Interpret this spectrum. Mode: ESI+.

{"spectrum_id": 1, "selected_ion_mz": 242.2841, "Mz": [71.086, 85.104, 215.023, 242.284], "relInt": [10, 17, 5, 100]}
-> Ion formula C16H36N+; adduct and structure open. Observed at 6.9 min.

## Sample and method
Acquired on: maXis
Run type: blank
Method: C18 RP-UPLC maXis Impact positive mode
Tags: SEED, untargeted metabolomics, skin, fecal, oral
